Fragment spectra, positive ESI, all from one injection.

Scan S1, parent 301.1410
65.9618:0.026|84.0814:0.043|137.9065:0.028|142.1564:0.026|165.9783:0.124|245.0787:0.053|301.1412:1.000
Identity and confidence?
Losses from the precursor: C4H8 to 245.0787. Low-mass fragments fit 84.0814 C5H10N+. Possible markers: 84.0814 (lysine or pipecolate immonium). No confident formula. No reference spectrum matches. RT 351 s.

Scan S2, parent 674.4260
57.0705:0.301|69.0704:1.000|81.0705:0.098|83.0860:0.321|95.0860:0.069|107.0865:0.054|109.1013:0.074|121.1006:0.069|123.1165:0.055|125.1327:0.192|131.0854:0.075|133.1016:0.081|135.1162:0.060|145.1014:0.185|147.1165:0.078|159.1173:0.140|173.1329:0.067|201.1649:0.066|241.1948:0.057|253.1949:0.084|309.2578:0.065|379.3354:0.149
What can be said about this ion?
Low-mass fragments fit 173.1329 C13H17+, 159.1173 C12H15+, 145.1014 C11H13+, 133.1016 C10H13+, 131.0854 C10H11+, 125.1327 C9H17+, 109.1013 C8H13+, 95.0860 C7H11+, 83.0860 C6H11+, 81.0705 C6H9+, 69.0704 C5H9+. No confident formula. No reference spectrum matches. RT 373 s.

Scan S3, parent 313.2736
55.0549:0.089 (C4H7+)|57.0342:0.351 (C3H5O+)|57.0706:1.000 (C4H9+)|67.0548:0.154 (C5H7+)|69.0705:0.172 (C5H9+)|71.0862:0.766 (C5H11+)|81.0704:0.198 (C6H9+)|83.0859:0.222 (C6H11+)|85.1017:0.475 (C6H13+)|89.0599:0.056|95.0860:0.366 (C7H11+)|97.1014:0.098 (C7H13+)|109.1014:0.148 (C8H13+)|123.1167:0.082 (C9H15+ (loss of C10H22O3))|218.9348:0.058|218.9619:0.088|257.2469:0.062|313.2738:0.579 (C19H37O3+ precursor)
Identity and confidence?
Likely the lipid MG 16:0 (C19H38O4, [M+H-H2O]+). (p = 0.84). RT 365 s.

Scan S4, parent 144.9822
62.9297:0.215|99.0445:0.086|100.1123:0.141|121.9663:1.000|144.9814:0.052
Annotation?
Reads as inorganic or metal-containing ion. (p = 0.80). RT 371 s.

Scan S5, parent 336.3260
55.0549:0.543 (C4H7+)|57.0705:0.420 (C4H9+)|67.0549:0.610 (C5H7+)|69.0705:0.845 (C5H9+)|71.0861:0.237 (C5H11+)|81.0705:1.000 (C6H9+)|83.0861:0.772 (C6H11+)|93.0703:0.173 (C7H9+)|95.0860:0.990 (C7H11+)|97.1017:0.553 (C7H13+)|100.0758:0.169 (C5H10NO+)|107.0856:0.217 (C8H11+)|109.1016:0.625 (C8H13+)|114.0912:0.184 (C6H12NO+)|119.0854:0.176 (C9H11+)|121.1012:0.262 (C9H13+)|123.1173:0.376 (C9H15+)|135.1169:0.232 (C10H15+)|147.1167:0.174 (C11H15+ (loss of C11H27NO))|149.1325:0.177 (C11H17+ (loss of C11H25NO))|301.2903:0.243 (C22H37+ (loss of H2O + NH3))|319.3000:0.374 (C22H39O+ (loss of NH3))
Best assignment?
A weak lead: FA 22:2 amide, C22H41NO, [M+H]+. (p = 0.61). RT 357 s.

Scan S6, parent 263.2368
55.0549:0.140 (C4H7+)|57.0706:0.148 (C4H9+)|67.0549:0.832 (C5H7+ (loss of C13H24O))|69.0705:0.203 (C5H9+ (loss of C13H22O))|71.0861:0.105 (C5H11+ (loss of C13H20O))|79.0550:0.151 (C6H7+ (loss of C12H24O))|81.0704:1.000 (C6H9+ (loss of C12H22O))|83.0862:0.192 (C6H11+ (loss of C12H20O))|91.0549:0.111 (C7H7+ (loss of C11H24O))|93.0703:0.204 (C7H9+ (loss of C11H22O))|95.0860:0.953 (C7H11+ (loss of C11H20O))|107.0857:0.181 (C8H11+ (loss of C10H20O))|109.1015:0.512 (C8H13+ (loss of C10H18O))|119.0859:0.107 (C9H11+ (loss of C9H20O))|121.1012:0.198 (C9H13+ (loss of C9H18O))|123.1170:0.266 (C9H15+ (loss of C9H16O))|133.1013:0.212 (C10H13+ (loss of C8H18O))|147.1164:0.156 (C11H15+ (loss of C7H16O))|149.1324:0.105 (C11H17+ (loss of C7H14O))|161.1329:0.179 (C12H17+ (loss of C6H14O))|245.2264:0.294 (C18H29+ (loss of H2O))|263.2369:0.396 (C18H31O+ precursor)
What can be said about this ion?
Composition C18H31O+; not identified further. Class: Fatty Acyls. (p = 1.00). RT 361 s.

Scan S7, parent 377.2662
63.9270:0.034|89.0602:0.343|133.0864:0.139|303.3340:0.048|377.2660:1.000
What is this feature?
Tentative composition C21H38NaO4+. (p = 0.54). RT 362 s.

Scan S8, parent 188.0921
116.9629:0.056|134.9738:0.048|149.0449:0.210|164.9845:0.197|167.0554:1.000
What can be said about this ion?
Reads as siloxane background ion. (p = 0.95). RT 365 s.

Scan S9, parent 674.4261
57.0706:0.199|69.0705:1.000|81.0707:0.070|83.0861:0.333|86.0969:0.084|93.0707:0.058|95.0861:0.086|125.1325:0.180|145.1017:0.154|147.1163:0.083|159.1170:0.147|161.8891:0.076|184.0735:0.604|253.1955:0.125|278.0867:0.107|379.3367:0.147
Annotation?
Low-mass fragments fit 159.1170 C12H15+, 145.1017 C11H13+, 125.1325 C9H17+, 95.0861 C7H11+, 86.0969 C5H12N+, 83.0861 C6H11+. No confident formula. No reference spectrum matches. RT 348 s.

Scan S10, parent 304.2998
80.0501:0.280 (C5H6N+)|91.0548:0.214 (C7H7+)|97.9018:0.043|104.0155:0.042|212.2376:0.105 (C14H30N+ (loss of C7H8))|255.1561:0.046|304.2998:1.000 (C21H38N+ precursor)
Best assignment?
[M]+ of C21H38N; a weak lead is Benzododecinium, CCCCCCCCCCCC[N+](C)(C)Cc1ccccc1 or something close to it. (p = 0.67). RT 344 s.
Candidates for C21H38N [M]+, with the chance of each: Benzododecinium, CCCCCCCCCCCC[N+](C)(C)Cc1ccccc1, p=67%; Cetylpyridinium, CCCCCCCCCCCCCCCC[n+]1ccccc1, p=6%; not listed, p=27%

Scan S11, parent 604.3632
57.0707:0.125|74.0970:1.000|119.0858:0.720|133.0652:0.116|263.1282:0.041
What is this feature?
Candidate ion formulas, none certain: C37H50NO6+ (62% of fragment height). If right, neutral C37H49NO6, [M+H]+. If C37H50NO6+: main product ions: 263.1282 C15H19O4+, 133.0652 C9H9O+, 119.0858 C9H11+, 74.0970 C4H12N+, 57.0707 C4H9+. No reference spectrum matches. RT 369 s.

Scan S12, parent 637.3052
57.0706:0.358 (C4H9+)|83.0496:0.332 (C5H7O+)|89.9093:0.043|91.0546:0.056 (C7H7+)|141.0697:0.062 (C11H9+)|147.1167:0.333 (C11H15+)|227.0462:0.056|239.0454:0.093 (C4H17O7P2+)|260.9907:0.043|273.0020:0.041|303.0376:0.042|303.3228:0.099|315.0647:0.046|337.0233:0.797|393.0862:0.421 (C15H23O8P2+)|469.1185:0.186 (C21H27O8P2+ (loss of C12H24))|525.1801:0.650 (C25H35O8P2+ (loss of C8H16))|581.2427:1.000 (C29H43O8P2+ (loss of C4H8))|637.3052:0.095 (C33H51O8P2+ precursor)
Best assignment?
[M+H]+ of C33H50O8P2; best candidate, uncertain: CC(C)(C)c1ccc(OP2(=O)OCC3(CO2)COP(=O)(Oc2ccc(C(C)(C)C)cc2C(C)(C)C)OC3)c(C(C)(C)C)c1. Class: Organic phosphoric acids and derivatives. (p = 0.65). RT 371 s.
Candidates for C33H50O8P2 [M+H]+, with the chance of each: CC(C)(C)c1ccc(OP2(=O)OCC3(CO2)COP(=O)(Oc2ccc(C(C)(C)C)cc2C(C)(C)C)OC3)c(C(C)(C)C)c1, p=65%; not listed, p=35%

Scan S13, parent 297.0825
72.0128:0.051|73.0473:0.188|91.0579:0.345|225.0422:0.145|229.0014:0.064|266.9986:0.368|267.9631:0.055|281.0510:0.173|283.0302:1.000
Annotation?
Probably not a sample metabolite as such: iron adduct ion, FeC10H25O4S+. (p = 0.68). RT 350 s.

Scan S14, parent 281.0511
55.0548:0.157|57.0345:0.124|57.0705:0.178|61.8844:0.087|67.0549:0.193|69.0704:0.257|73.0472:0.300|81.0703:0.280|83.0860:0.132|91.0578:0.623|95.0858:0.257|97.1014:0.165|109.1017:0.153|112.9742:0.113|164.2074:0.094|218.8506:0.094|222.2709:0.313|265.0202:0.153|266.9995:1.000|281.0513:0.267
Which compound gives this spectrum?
Reads as siloxane background ion. This scan alone may not settle the call. (p = 0.93). RT 356 s.

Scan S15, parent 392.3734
57.0705:0.092 (C4H9+)|74.0971:1.000 (C4H12N+)|81.8775:0.058|178.1723:0.060|218.7852:0.260|218.8115:0.140|267.3286:0.058|286.0670:0.066|298.1154:0.059|303.3464:0.060|335.3867:0.057
Best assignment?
Tentative composition C22H50NO4+. This scan alone may not settle the call. (p = 0.82). RT 358 s.

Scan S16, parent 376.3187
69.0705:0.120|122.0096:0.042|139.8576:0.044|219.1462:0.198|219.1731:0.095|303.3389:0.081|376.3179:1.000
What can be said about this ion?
Composition C22H43NNaO2+; not identified further. Another ion of the same compound would help confirm this. RT 368 s.

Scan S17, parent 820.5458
67.0549:0.132 (C5H7+)|71.0737:0.085|72.0814:0.255 (C4H10N+)|81.0705:0.105 (C6H9+)|86.0917:0.062|86.0966:0.357 (C5H12N+)|95.0858:0.070 (C7H11+)|109.1016:0.071 (C8H13+)|146.9816:0.413 (C2H5NaO4P+)|321.3275:0.055|358.8765:0.062|379.2073:0.058 (C28H27O+)|637.4805:1.000|713.2503:0.066|761.4690:0.119
Annotation?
Tentative composition C44H80NNaO9P+. (p = 0.66). RT 377 s.

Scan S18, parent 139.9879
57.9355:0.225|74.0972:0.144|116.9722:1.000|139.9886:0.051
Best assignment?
Reads as inorganic or metal-containing ion. This scan alone may not settle the call. (p = 0.78). RT 348 s.

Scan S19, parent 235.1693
57.0706:0.381 (C4H9+ (loss of C11H14O2))|95.0858:0.059 (C7H11+ (loss of C8H12O2))|107.1467:0.049|179.1066:0.378 (C11H15O2+ (loss of C4H8))|235.1693:1.000 (C15H23O2+ precursor)
Which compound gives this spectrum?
[M+H]+ of C15H22O2, probably 3,5-Ditert-butyl-4-hydroxybenzaldehyde, CC(C)(C)c1cc(C=O)cc(C(C)(C)C)c1O. (p = 0.88). RT 345 s.
Candidates for C15H22O2 [M+H]+, with the chance of each: 3,5-Ditert-butyl-4-hydroxybenzaldehyde, CC(C)(C)c1cc(C=O)cc(C(C)(C)C)c1O, p=88%; 3,5-Di-tert-butylsalicylaldehyde, CC(C)(C)c1cc(C=O)c(O)c(C(C)(C)C)c1, p=6%; not listed, p=6%

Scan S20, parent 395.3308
55.0549:0.045 (C4H7+)|57.0704:0.156 (C4H9+)|69.0705:1.000 (C5H9+)|81.0704:0.082 (C6H9+)|83.0862:0.221 (C6H11+)|95.0861:0.057 (C7H11+)|125.1329:0.065 (C9H17+)|157.1015:0.045 (C12H13+)|199.1491:0.060 (C15H19+ (loss of C13H24O))|211.1485:0.079 (C16H19+ (loss of C12H24O))|223.7486:0.055|251.1794:0.054 (C19H23+ (loss of C9H20O))|253.1955:0.069 (C19H25+ (loss of C9H18O))|293.2242:0.056|311.2364:0.048|377.3201:0.053 (C28H41+ (loss of H2O))|395.3321:0.051 (C28H43O+ precursor)
Which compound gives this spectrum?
C28H43O+; most likely C28H42O as [M+H]+. No structure assigned. Class: Steroids and steroid derivatives. (p = 0.76). RT 365 s.
Candidates, with the chance of each: CC(C)C(C)C=CC(C)C1CC=C2C3=C(CCC21C)C1(C)CCC(O)CC1=CC3 as [M+H]+, p=29%; Cerevisterol, CC(C)C(C)C=CC(C)C1CCC2C3=CC(O)C4(O)CC(O)CCC4(C)C3CCC21C as [M+H-2H2O]+, p=14%; not listed, p=57%

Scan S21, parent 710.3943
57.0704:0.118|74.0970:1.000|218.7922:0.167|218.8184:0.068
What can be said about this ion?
Low-mass fragments fit 74.0970 C4H12N+, 57.0704 C4H9+. Candidate ion formulas, none certain: C33H60NO15+ (52% of fragment height). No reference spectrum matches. RT 371 s.

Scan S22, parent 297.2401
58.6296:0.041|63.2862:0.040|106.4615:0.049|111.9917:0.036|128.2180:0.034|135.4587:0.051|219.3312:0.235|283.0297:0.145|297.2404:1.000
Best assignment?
Reads as siloxane background ion. This scan alone may not settle the call. (p = 0.93). RT 357 s.

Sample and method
Listed for the study as a whole: Botrytis cinerea, Bacillus subtilis
Instrument: Q Exactive HF
Run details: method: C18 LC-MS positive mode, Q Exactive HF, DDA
Project: Botrytis-Bacillus - Interaction
Accession: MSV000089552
